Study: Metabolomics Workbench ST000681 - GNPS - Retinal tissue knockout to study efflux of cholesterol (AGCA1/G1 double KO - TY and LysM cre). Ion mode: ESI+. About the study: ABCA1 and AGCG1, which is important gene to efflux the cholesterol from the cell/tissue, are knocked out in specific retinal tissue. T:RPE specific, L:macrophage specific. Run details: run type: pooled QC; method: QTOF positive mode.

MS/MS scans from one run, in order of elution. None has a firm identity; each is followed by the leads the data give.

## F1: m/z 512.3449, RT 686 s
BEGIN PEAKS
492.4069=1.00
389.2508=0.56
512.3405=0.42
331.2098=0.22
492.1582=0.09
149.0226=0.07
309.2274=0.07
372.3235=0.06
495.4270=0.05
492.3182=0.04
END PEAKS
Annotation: Best ion formula, uncertain: C25H46N5O6+. The call may need more than this one scan.

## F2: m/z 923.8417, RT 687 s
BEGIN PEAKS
923.8405=1.00 precursor
369.3516=0.44 C27H45+
690.6342=0.20
492.4051=0.06
512.3462=0.05
650.5932=0.05
512.5051=0.03
389.2510=0.03
END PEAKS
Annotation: Best ion formula, uncertain: C59H112NaO5+.

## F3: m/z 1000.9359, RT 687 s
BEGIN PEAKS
923.8382=1.00 C61H111O5+ (C3H11NO lost)
1000.9263=0.77 precursor
369.3522=0.11 C27H45+
601.5228=0.10 C39H69O4+
701.6464=0.09 C46H85O4+
703.6532=0.08 C46H87O4+
690.6264=0.05
650.5967=0.04
END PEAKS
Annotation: Best ion formula, uncertain: C64H122NO6+.
